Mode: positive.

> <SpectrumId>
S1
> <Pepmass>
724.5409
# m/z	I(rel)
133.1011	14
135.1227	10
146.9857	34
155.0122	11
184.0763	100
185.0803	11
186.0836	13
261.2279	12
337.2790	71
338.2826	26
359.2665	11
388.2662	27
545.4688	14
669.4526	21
Low-mass fragments fit 133.1011 C10H13+. Eluted at 12.0 min.

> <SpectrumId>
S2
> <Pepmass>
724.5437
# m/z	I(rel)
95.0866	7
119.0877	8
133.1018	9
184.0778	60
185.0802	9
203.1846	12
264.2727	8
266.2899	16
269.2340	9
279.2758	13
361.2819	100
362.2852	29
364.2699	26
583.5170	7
Low-mass fragments fit 133.1018 C10H13+, 95.0866 C7H11+. Eluted at 12.3 min.

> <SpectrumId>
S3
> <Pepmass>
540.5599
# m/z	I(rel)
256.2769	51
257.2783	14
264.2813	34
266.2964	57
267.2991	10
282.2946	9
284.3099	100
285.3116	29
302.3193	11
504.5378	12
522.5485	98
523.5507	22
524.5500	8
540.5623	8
Precursor loses H2O to 522.5485, 2 H2O to 504.5378. Eluted at 12.9 min.

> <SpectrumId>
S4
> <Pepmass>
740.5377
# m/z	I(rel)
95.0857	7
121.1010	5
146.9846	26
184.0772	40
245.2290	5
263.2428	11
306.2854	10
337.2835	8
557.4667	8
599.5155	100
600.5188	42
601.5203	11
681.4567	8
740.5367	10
Precursor loses C2H8NO4P to 599.5155. Low-mass fragments fit 95.0857 C7H11+. Eluted at 11.6 min.

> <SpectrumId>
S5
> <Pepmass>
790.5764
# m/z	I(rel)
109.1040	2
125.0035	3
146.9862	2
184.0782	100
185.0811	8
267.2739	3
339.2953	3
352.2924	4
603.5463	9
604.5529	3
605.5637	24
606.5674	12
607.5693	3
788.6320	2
Best ion formula, uncertain: C46H81NO7P+. This scan alone may not settle the call. Some main peaks are unassigned, so the spectrum may be mixed. Eluted at 11.9 min.

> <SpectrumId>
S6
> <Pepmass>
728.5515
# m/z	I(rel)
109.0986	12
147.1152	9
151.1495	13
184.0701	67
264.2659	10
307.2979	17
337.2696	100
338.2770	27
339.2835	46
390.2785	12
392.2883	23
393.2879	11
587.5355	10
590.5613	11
Composition C41H79NO7P+; not identified further. This scan alone may not settle the call. Eluted at 10.0 min.

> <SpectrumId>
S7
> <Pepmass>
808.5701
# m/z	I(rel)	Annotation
124.9977	6
146.9787	42
184.0707	100
185.0726	8
603.5224	11
605.5422	10
625.5054	31
626.5117	16
626.5833	7
627.5166	6
749.4968	21	C39H74O11P+ (loss of C3H9N)
750.5057	12
751.5030	7
808.5698	25	C42H83NO11P+ precursor
Best ion formula, uncertain: C42H83NO11P+. The call may need more than this one scan. Eluted at 10.8 min.
Ranked candidates for C42H82NO11P [M+H]+: CCCCCCCCCCCCCCCC(=O)OCC(COP(=O)([O-])OCC[N+](C)(C)C)OC(=O)CCCCCCCC1OOC(CCCCCCCC)O1 18%; other 82%

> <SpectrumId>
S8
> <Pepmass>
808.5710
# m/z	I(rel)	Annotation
146.9799	100
184.0712	30
603.5269	18
604.5278	13	C38H70NO4+
605.5388	5
625.5076	44
626.5094	22
626.5732	6	C38H76NO5+
627.5181	9	C37H71O7+
749.4984	48	C39H74O11P+ (loss of C3H9N)
750.4990	22
750.5577	6	C40H81NO9P+ (loss of C2H2O2)
751.5081	10	C39H76O11P+ (loss of C3H7N)
808.5708	56	C42H83NO11P+ precursor
Best ion formula, uncertain: C42H83NO11P+. This scan alone may not settle the call. Eluted at 10.2 min.
Ranked candidates for C42H82NO11P [M+H]+: CCCCCCCCCCCCCCCC(=O)OCC(COP(=O)([O-])OCC[N+](C)(C)C)OC(=O)CCCCCCCC1OOC(CCCCCCCC)O1 28%; other 72%

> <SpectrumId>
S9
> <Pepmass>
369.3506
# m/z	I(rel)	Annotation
95.0863	39	C7H11+
109.0983	28
119.0847	25	C9H11+
121.0975	35
135.1158	29	C10H15+
145.1002	24	C11H13+
147.1162	100	C11H15+
159.1147	34
161.1319	59	C12H17+
201.1620	28	C15H21+
215.1784	22	C16H23+
219.2083	28
259.2412	26	C19H31+
369.3522	27	C27H45+ precursor
Tentatively Cholesterol, CC(C)CCCC(C)C1CCC2C3CC=C4CC(O)CCC4(C)C3CCC12C or a related isomer (C27H46O, [M+H-H2O]+). Eluted at 9.0 min.
Ranked candidates: 5-beta-cholestan-3-beta,6-beta-diol, CC(C)CCCC(C)C1CCC2C3CC(O)C4CC(O)CCC4(C)C3CCC12C as [M+H-2H2O]+ 9%; CCCCCCC(C)C1CCC2C3CC=C4CC(O)CCC4(C)C3CCC12C as [M+H-H2O]+ 7%; Cholesterol, CC(C)CCCC(C)C1CCC2C3CC=C4CC(O)CCC4(C)C3CCC12C as [M+H-H2O]+ 6%; CC(CCC(C)(C)C)C1CCC2C3CC=C4CC(O)CCC4(C)C3CCC12C as [M+H-H2O]+ 4%; other 74%

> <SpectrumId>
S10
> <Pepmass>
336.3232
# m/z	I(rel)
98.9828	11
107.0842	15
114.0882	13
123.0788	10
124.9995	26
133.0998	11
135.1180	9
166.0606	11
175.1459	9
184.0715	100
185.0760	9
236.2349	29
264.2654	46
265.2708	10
Low-mass fragments fit 135.1180 C10H15+. Eluted at 9.8 min.

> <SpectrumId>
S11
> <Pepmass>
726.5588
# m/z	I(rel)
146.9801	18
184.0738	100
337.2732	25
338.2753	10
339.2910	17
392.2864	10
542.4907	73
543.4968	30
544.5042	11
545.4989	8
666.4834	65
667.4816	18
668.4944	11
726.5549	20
Unassigned. Eluted at 11.0 min.

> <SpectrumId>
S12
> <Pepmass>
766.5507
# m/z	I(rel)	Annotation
146.9849	58	C4H4O4P+
184.0776	100
313.2787	12
561.5020	18	C33H70O4P+
579.5292	10
583.4801	33
584.4859	20	C34H66NO6+
623.5151	65	C38H72O4P+
624.5189	29
625.5296	26	C38H74O4P+
707.4761	22
708.4796	11	C36H71NO10P+ (loss of C4H10)
709.5301	14
766.5469	27
Best ion formula, uncertain: C40H81NO10P+. The call may need more than this one scan. Eluted at 11.8 min.

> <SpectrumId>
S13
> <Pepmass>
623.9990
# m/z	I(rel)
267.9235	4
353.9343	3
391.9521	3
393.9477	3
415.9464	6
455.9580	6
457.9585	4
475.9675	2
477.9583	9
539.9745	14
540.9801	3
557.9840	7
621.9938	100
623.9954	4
Reads as inorganic or metal-containing ion. Eluted at 13.7 min.

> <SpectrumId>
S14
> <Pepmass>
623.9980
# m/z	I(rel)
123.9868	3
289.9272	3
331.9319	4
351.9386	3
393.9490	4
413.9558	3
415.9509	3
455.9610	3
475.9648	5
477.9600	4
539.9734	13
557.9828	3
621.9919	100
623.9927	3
Reads as inorganic or metal-containing ion. Eluted at 13.8 min.

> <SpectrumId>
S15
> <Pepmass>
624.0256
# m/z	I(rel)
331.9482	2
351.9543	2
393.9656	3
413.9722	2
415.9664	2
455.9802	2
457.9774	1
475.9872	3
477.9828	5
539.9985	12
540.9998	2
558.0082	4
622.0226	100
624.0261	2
Reads as inorganic or metal-containing ion. This scan alone may not settle the call. Eluted at 9.1 min.

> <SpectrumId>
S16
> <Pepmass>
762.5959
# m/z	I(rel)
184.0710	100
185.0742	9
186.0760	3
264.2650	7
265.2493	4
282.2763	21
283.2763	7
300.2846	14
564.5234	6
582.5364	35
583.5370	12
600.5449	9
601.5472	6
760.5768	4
Best ion formula, uncertain: C42H83NO8P+. The selected precursor is its M+2 isotope peak. Eluted at 11.4 min.

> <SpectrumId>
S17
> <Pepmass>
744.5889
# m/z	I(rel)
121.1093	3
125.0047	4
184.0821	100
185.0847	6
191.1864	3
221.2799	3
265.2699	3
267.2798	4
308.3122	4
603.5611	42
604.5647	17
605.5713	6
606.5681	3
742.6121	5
Best ion formula, uncertain: C42H83NO7P+. This scan alone may not settle the call. Eluted at 12.9 min.

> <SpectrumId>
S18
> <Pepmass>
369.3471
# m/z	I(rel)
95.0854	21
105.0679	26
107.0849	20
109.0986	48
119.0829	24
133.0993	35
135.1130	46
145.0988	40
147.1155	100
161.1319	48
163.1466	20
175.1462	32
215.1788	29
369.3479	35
Best ion formula, uncertain: C27H45+. This scan alone may not settle the call. Some main peaks are unassigned, so the spectrum may be mixed. Eluted at 9.1 min.

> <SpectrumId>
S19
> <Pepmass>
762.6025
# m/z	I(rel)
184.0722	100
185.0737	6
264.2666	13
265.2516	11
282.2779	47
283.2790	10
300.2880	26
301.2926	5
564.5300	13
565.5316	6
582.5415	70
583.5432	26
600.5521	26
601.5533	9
Precursor loses C6H10O5 to 600.5521, C6H12O6 to 582.5415. Eluted at 11.5 min.

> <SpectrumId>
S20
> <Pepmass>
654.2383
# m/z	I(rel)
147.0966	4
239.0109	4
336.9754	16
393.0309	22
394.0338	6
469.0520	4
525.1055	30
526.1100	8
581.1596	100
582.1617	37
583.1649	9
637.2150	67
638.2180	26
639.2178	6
Precursor loses NH3 to 637.2150. Eluted at 9.7 min.

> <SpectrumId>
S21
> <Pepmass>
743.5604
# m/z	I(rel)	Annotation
109.0981	8
146.9789	9
184.0726	100
341.3031	9
435.3030	9
538.5137	8
560.4925	46
561.5045	18
603.5269	8
604.5402	13	C35H75NO4P+
605.5417	14
684.4865	37
685.4877	11
743.5565	20
Best ion formula, uncertain: C39H81N2NaO7P+. This scan alone may not settle the call. Eluted at 10.2 min.

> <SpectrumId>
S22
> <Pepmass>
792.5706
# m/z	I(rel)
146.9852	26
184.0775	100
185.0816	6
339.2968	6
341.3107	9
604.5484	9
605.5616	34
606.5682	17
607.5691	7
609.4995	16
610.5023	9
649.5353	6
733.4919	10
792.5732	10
Best ion formula, uncertain: C42H83NO10P+. Eluted at 12.0 min.

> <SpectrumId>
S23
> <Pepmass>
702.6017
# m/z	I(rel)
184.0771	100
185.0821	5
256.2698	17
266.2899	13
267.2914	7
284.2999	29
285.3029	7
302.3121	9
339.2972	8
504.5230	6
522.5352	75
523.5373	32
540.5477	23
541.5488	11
Precursor loses C6H10O5 to 540.5477, C6H12O6 to 522.5352. Eluted at 11.7 min.

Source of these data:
Organism or sample type: Homo sapiens
MS platform: maXis
Method: organic extract, maXis
Material: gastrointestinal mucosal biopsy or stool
Study: Human dataset
